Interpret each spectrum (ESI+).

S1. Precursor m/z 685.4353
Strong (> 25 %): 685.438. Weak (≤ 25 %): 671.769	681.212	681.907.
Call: Tentative composition C42H63NaO4P+. Another ion of the same compound would help confirm this. RT 3.8 min.

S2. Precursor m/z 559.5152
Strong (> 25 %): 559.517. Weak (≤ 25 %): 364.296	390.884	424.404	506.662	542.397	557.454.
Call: Tentative composition C34H68N2NaO2+. Another ion of the same compound would help confirm this. RT 3.7 min.

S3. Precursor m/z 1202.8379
Strong (> 25 %): 1202.840 [C62H112N11O12+ precursor]. Weak (≤ 25 %): 133.091	332.197	368.213	385.265	448.153	522.277	564.317	584.338	615.328	682.567	692.486	698.384	734.600	795.618	815.935	841.817	952.576 [C44H78N11O12+]	1055.792	1129.841	1138.830 [C61H108N11O9+]	1147.622	1158.791 [C59H104N11O12+]	1159.802 [C60H107N10O12+]	1184.805	1188.356.
Call: Tentative composition C62H112N11O12+. (p = 0.44). RT 3.6 min.

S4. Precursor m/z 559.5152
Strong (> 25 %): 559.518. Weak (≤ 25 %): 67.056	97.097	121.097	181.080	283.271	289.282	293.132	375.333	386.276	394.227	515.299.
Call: Ion formula C34H68N2NaO2+; adduct and structure open. Another ion of the same compound would help confirm this. RT 3.7 min.

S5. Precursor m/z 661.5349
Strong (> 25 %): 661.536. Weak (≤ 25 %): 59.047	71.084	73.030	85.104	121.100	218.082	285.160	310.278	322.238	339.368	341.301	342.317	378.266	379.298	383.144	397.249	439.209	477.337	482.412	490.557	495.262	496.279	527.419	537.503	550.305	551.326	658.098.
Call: Tentative composition C39H74NaO6+. This scan alone may not settle the call. RT 3.6 min.

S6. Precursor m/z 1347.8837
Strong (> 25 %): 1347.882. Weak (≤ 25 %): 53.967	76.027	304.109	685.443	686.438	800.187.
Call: Ion formula C84H126NaO8P2+; adduct and structure open. Another ion of the same compound would help confirm this. RT 3.8 min.

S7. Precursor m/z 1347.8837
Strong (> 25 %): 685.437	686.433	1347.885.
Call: Ion formula C84H126NaO8P2+; adduct and structure open. Another ion of the same compound would help confirm this. Much of the strong signal is not assigned to this ion. RT 3.8 min.

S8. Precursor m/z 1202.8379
Strong (> 25 %): 1202.835 [C62H112N11O12+ precursor]. Weak (≤ 25 %): 160.033	162.151	178.779	184.098	320.242	332.201	587.474	592.321	652.526	682.539	696.586	707.378	809.271	838.448	841.745	852.480 [C39H66N9O12+]	889.505	894.680	898.687	1011.767	1055.757	1055.806	1115.774	1160.165	1195.767	1199.541.
Call: Tentative composition C62H112N11O12+. (p = 0.56). RT 3.7 min.

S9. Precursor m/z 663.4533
Strong (> 25 %): 439.205	495.268	496.270. Weak (≤ 25 %): 57.070	383.141	440.206	441.203	497.273	551.334	552.329.
Call: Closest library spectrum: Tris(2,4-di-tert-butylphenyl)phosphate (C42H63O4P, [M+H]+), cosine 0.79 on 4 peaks; too weak to name it. No confident formula. Small ions: 57.070 C4H9+. RT 3.8 min.

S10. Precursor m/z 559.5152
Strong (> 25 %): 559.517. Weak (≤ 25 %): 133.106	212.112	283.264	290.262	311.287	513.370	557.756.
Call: Tentative composition C34H68N2NaO2+. Another ion of the same compound would help confirm this. RT 3.7 min.

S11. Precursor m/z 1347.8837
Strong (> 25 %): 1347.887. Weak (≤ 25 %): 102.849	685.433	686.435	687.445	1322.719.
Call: Ion formula C84H126NaO8P2+; adduct and structure open. Another ion of the same compound would help confirm this. RT 3.7 min.

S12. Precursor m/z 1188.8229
Strong (> 25 %): 1188.824 [C61H110N11O12+ precursor]. Weak (≤ 25 %): 59.047	87.041	89.063	101.097 [C6H13O+]	115.076 [C6H11O2+]	155.089	166.126	175.129	177.162 [C13H21+]	233.188 [C16H25O+]	318.999	417.202	426.431	467.282	488.331	603.385	737.516	794.440 [C36H60N9O11+]	795.536	853.585	912.620	969.662	1041.752	1042.746	1067.783	1161.812 [C60H109N10O12+]	1181.594.
Call: Tentative composition C61H110N11O12+. (p = 0.58). RT 3.7 min.
Structure candidates for C61H109N11O12 [M+H]+, most likely first: Cyclosporin B, CC=CCC(C)C(O)C1C(=O)NC(C)C(=O)N(C)CC(=O)N(C)C(CC(C)C)C(=O)NC(C(C)C)C(=O)N(C)C(CC(C)C)C(=O)NC(C)C(=O)NC(C)C(=O)N(C)C(CC(C)C)C(=O)N(C)C(CC(C)C)C(=O)N(C)C(C(C)C)C(=O)N1C 0.10; cyclosporin A metabolite M21, CC=CCC(C)C(O)C1C(=O)NC(CC)C(=O)N(C)CC(=O)NC(CC(C)C)C(=O)NC(C(C)C)C(=O)N(C)C(CC(C)C)C(=O)NC(C)C(=O)NC(C)C(=O)N(C)C(CC(C)C)C(=O)N(C)C(CC(C)C)C(=O)N(C)C(C(C)C)C(=O)N1C 0.07; Cyclosporin E, CC=CCC(C)C(O)C1C(=O)NC(CC)C(=O)N(C)CC(=O)N(C)C(CC(C)C)C(=O)NC(C(C)C)C(=O)N(C)C(CC(C)C)C(=O)NC(C)C(=O)NC(C)C(=O)N(C)C(CC(C)C)C(=O)N(C)C(CC(C)C)C(=O)NC(C(C)C)C(=O)N1C 0.04; none of these 0.79

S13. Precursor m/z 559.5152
Strong (> 25 %): 559.518 [C34H68N2NaO2+ precursor]. Weak (≤ 25 %): 283.261 [C18H35O2+]	395.252	543.500.
Call: Ion formula C34H68N2NaO2+; adduct and structure open. Another ion of the same compound would help confirm this. (p = 0.98). RT 3.7 min.

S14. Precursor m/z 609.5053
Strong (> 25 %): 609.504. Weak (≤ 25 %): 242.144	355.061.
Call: Likely siloxane background ion. This scan alone may not settle the call. (p = 0.93). RT 3.7 min.

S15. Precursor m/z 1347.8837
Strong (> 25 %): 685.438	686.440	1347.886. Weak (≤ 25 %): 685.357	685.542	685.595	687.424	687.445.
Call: Ion formula C84H126NaO8P2+; adduct and structure open. Another ion of the same compound would help confirm this. Much of the strong signal is not assigned to this ion. RT 3.8 min.

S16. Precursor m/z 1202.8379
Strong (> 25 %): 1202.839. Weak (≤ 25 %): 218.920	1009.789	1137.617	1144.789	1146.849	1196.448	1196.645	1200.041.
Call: Tentative composition C62H112N11O12+. RT 3.6 min.

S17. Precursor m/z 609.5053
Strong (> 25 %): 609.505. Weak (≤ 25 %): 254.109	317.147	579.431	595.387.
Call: Likely siloxane background ion. This scan alone may not settle the call. (p = 0.93). RT 3.7 min.

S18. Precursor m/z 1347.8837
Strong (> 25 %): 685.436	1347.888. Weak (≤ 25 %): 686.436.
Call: Ion formula C84H126NaO8P2+; adduct and structure open. Another ion of the same compound would help confirm this. RT 3.8 min.

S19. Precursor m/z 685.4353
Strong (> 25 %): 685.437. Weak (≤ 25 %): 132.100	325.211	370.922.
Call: Tentative composition C42H63NaO4P+. Another ion of the same compound would help confirm this. RT 3.7 min.

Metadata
Source: Antarctic bacteria
Instrument: Agilent QTOF
Preparation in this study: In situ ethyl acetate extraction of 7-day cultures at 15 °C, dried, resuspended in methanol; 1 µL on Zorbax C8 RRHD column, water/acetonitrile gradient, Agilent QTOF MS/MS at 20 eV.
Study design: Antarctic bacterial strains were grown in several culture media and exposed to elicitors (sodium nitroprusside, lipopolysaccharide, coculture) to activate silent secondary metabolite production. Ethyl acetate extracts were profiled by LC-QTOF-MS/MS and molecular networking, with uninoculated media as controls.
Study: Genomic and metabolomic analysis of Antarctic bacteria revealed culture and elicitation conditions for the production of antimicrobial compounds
Keywords: Metabolome, Antarctic, Bacteria
Accession: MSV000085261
